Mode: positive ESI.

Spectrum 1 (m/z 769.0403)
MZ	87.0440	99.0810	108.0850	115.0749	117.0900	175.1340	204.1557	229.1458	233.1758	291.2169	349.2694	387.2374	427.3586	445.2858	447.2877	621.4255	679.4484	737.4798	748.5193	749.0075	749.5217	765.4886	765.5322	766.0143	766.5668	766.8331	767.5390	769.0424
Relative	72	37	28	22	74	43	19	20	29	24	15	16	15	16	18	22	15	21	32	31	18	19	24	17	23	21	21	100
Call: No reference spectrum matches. No formula scored well. By mass alone: 99.0810 C6H11O+, 87.0440 C4H7O2+. tR 8.6 min.

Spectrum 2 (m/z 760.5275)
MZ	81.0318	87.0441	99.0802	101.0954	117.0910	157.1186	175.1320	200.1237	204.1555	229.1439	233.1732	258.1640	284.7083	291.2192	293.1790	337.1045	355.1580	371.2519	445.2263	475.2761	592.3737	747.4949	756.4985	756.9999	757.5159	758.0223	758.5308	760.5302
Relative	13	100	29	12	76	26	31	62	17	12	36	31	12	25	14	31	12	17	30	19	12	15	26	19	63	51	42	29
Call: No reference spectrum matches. No formula scored well. By mass alone: 117.0910 C6H13O2+, 87.0441 C4H7O2+. tR 8.6 min.

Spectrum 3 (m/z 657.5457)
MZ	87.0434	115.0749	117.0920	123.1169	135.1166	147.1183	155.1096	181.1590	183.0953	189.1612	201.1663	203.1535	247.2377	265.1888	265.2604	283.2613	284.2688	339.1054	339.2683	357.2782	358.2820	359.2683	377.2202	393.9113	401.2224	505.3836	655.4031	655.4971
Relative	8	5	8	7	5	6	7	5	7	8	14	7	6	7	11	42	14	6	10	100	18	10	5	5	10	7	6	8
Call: Ion C42H73O5+, likely [M+H]+ of C42H72O5; structure open. Class: Steroids and steroid derivatives. Confidence 0.87. tR 8.7 min.
Chance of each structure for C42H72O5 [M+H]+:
CCCCCCCCC=CCCCCCCCC(=O)OC1CCC2(C)C(C1)CC(O)C1C2CCC2(C)C(C(C)CCC(=O)O)CCC12 (in silico), p=0.20
CCCCCCCCC=CCCCCCCCC(=O)OC1CCC2(C)C(CCC3C2CC(O)C2(C)C(C(C)CCC(=O)O)CCC32)C1, p=0.08
none of these, p=0.72
Peak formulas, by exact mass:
87.0434: C4H7O2+
115.0749: C6H11O2+
117.0920: C6H13O2+
123.1169: C9H15+
135.1166: C10H15+
181.1590: C12H21O+
339.2683: C24H35O+
357.2782: C24H37O2+

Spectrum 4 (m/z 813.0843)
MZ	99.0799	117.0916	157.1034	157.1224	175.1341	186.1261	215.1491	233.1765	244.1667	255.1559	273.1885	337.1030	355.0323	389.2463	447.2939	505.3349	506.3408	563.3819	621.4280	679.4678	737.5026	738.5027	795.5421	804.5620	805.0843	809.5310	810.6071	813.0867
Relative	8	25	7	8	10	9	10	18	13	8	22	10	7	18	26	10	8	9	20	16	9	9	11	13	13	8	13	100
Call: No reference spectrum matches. No formula scored well. By mass alone: 157.1224 C9H17O2+, 117.0916 C6H13O2+. tR 8.7 min.

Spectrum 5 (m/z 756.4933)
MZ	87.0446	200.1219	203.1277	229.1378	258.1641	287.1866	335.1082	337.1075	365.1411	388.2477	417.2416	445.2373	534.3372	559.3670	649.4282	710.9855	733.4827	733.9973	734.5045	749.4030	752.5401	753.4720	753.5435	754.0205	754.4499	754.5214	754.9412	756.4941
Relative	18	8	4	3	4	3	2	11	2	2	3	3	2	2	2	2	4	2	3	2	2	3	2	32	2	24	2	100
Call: Best ion formula, uncertain: C40H70NO12+. This scan alone may not settle the call. tR 8.7 min.

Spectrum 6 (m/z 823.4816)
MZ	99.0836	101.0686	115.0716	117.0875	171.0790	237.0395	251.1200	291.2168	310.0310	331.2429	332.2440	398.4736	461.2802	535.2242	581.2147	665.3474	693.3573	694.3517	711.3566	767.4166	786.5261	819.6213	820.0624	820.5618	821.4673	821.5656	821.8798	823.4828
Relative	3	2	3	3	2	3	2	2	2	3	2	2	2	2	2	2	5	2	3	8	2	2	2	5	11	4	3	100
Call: Best ion formula, uncertain: C42H72NaO14+. tR 8.7 min.

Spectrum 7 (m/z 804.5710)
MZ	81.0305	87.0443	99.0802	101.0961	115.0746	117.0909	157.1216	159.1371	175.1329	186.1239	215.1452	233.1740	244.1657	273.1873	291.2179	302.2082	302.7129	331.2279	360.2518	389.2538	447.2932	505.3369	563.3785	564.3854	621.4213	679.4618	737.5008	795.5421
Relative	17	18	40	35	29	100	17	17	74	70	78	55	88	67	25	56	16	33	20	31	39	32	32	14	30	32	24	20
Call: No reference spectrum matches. No formula scored well. By mass alone: 117.0909 C6H13O2+, 101.0961 C6H13O+, 87.0443 C4H7O2+. tR 8.7 min.

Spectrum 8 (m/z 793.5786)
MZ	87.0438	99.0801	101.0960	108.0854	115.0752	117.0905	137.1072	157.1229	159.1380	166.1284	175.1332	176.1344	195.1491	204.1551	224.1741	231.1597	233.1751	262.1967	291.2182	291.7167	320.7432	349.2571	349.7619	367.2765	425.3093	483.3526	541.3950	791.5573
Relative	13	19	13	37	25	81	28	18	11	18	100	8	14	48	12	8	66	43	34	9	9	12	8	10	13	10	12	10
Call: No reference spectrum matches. No formula scored well. By mass alone: 159.1380 C9H19O2+, 157.1229 C9H17O2+, 137.1072 C8H13N2+, 101.0960 C6H13O+, 87.0438 C4H7O2+. tR 8.7 min.

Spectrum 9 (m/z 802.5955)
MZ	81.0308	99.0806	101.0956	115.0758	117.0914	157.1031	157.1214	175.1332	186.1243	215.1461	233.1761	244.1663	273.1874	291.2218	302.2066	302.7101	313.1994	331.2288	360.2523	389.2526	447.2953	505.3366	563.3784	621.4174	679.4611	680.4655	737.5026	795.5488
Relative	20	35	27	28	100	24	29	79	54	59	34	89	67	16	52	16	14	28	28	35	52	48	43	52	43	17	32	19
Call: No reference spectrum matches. No formula scored well. By mass alone: 117.0914 C6H13O2+, 115.0758 C6H11O2+, 99.0806 C6H11O+. tR 8.7 min.

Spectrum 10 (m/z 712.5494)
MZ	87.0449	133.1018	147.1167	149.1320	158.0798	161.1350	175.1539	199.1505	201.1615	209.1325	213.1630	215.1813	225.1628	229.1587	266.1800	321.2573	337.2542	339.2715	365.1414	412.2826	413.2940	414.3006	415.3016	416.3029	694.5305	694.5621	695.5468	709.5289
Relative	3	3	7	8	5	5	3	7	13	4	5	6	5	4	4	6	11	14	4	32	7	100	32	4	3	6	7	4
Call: Tentatively CCCCCC=CCC=CCCCCCCCC(=O)OC1CCC2(C)C(CCC3C2CC(O)C2(C)C(C(C)CCC(=O)NCC(=O)O)CCC32)C1 or a related isomer (C44H73NO6, [M+H]+). Class: Steroids and steroid derivatives. Confidence 0.52. tR 8.8 min.
Chance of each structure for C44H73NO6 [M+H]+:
CCCCCC=CCC=CCCCCCCCC(=O)OC1CCC2(C)C(CCC3C2CC(O)C2(C)C(C(C)CCC(=O)NCC(=O)O)CCC32)C1, p=0.39
CCCCCC=CCC=CCCCCCCCC(=O)OC1CCC2(C)C(C1)CC(O)C1C2CCC2(C)C(C(C)CCC(=O)NCC(=O)O)CCC12 (in silico), p=0.03
none of these, p=0.58
Peak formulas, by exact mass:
147.1167: C11H15+
149.1320: C11H17+
213.1630: C16H21+
229.1587: C16H21O+
321.2573: C24H33+
337.2542: C24H33O+
412.2826: C23H40O6+•
414.3006: C26H40NO3+

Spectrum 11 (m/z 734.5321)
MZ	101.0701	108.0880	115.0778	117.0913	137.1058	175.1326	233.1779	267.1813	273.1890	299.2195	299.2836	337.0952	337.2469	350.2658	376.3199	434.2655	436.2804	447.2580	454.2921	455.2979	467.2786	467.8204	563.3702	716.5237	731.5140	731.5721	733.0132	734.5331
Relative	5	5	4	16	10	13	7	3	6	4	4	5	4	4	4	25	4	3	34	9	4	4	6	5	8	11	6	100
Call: Best ion formula, uncertain: C41H72N3O8+. This scan alone may not settle the call. Confidence 0.79. tR 8.8 min.
Chance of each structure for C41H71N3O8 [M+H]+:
CCCCCCCCOC(=O)CCC(C)C1CCC2C3C(OC(=O)CCN)CC4CC(OC(=O)CCN)CCC4(C)C3CC(OC(=O)CCN)C12C, p=0.35
CCCCCCCOC(=O)CCC(C)C1CCC2C3C(OC(=O)CCCN)CC4CC(OC(=O)CCN)CCC4(C)C3CC(OC(=O)CCN)C12C, p=0.03
none of these, p=0.62
Peak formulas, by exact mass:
101.0701: C4H9N2O+
117.0913: C6H13O2+
175.1326: C9H19O3+
233.1779: C15H23NO+•
267.1813: C12H27O6+
337.0952: C19H15NO5+•
350.2658: C16H36N3O5+
376.3199: C24H42NO2+
434.2655: C23H36N3O5+
436.2804: C23H38N3O5+
447.2580: C20H37N3O8+•
454.2921: C23H40N3O6+
563.3702: C31H51N2O7+ loss of C10H21NO
716.5237: C41H70N3O7+ loss of H2O
734.5331: C41H72N3O8+ (precursor)

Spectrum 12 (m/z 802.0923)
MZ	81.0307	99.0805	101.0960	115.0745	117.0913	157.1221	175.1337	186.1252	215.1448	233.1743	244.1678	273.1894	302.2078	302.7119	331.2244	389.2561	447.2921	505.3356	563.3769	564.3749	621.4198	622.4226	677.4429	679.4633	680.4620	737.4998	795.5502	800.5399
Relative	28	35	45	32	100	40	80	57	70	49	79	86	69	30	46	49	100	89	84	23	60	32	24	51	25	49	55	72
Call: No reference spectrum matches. No formula scored well. By mass alone: 117.0913 C6H13O2+, 101.0960 C6H13O+, 99.0805 C6H11O+. tR 8.8 min.

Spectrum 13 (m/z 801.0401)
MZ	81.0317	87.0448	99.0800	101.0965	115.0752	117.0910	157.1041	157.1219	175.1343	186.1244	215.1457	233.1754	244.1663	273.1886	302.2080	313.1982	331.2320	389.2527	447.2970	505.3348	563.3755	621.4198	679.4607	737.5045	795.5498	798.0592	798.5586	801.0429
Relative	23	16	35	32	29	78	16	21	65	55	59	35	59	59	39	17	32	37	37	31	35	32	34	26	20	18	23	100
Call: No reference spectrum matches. No formula scored well. By mass alone: 117.0910 C6H13O2+, 115.0752 C6H11O2+, 101.0965 C6H13O+, 87.0448 C4H7O2+. tR 8.8 min.

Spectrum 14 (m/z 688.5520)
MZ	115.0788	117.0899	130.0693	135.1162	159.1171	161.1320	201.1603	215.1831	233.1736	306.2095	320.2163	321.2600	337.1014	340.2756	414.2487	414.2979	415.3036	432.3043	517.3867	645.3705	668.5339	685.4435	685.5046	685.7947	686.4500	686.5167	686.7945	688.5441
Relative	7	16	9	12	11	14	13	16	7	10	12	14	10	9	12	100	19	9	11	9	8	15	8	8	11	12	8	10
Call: The ion is C42H74NO6+. tR 8.8 min.

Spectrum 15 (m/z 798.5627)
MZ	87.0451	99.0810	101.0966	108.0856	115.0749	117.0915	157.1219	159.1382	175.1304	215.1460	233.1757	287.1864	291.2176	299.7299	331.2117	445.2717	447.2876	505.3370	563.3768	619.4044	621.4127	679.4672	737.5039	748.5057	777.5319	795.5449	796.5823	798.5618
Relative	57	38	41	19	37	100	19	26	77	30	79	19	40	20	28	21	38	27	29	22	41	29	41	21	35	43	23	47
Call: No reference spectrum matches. No formula scored well. By mass alone: 159.1382 C9H19O2+, 117.0915 C6H13O2+, 101.0966 C6H13O+, 99.0810 C6H11O+. tR 8.8 min.

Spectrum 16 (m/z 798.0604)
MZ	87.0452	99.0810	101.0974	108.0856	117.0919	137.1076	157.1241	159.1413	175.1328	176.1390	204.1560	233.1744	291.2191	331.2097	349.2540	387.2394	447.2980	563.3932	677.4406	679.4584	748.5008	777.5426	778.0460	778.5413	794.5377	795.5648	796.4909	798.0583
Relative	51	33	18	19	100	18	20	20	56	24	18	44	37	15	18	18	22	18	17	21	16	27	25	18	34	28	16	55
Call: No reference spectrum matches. No formula scored well. By mass alone: 137.1076 C8H13N2+, 99.0810 C6H11O+. tR 8.8 min.

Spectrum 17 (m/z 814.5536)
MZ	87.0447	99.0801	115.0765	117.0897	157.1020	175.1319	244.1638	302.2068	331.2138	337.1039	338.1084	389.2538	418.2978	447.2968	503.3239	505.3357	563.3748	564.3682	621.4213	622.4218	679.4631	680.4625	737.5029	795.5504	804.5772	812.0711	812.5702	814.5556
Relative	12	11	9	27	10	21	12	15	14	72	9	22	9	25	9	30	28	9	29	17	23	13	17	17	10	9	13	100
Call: Best ion formula, uncertain: C42H82NNaO10P+. This scan alone may not settle the call. tR 8.8 min.

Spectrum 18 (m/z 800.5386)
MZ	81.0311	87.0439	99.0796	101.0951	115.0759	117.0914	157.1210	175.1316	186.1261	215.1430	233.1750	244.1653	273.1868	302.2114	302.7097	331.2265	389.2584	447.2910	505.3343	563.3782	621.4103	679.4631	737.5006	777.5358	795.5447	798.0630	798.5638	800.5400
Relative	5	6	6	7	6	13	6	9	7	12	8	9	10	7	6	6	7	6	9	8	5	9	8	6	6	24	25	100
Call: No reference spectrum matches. No formula scored well. By mass alone: 117.0914 C6H13O2+, 115.0759 C6H11O2+, 87.0439 C4H7O2+. tR 8.8 min.

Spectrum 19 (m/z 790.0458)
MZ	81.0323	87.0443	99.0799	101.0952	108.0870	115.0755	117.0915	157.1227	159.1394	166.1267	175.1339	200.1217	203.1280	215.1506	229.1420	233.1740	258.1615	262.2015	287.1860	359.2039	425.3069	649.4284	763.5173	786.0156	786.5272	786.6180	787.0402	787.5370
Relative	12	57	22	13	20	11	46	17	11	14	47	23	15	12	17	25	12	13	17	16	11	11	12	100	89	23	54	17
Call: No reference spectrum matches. No formula scored well. By mass alone: 157.1227 C9H17O2+, 117.0915 C6H13O2+, 115.0755 C6H11O2+, 87.0443 C4H7O2+. tR 8.8 min.

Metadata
Species: Homo sapiens
Mass spectrometer: maXis
Study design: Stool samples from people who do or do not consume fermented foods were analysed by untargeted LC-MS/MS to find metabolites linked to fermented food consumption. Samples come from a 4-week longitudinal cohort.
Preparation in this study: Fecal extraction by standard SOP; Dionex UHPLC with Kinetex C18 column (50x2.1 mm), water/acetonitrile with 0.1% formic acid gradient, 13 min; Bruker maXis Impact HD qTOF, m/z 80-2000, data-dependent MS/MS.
Sample metadata: material: feces
Title: Danone fermentation study
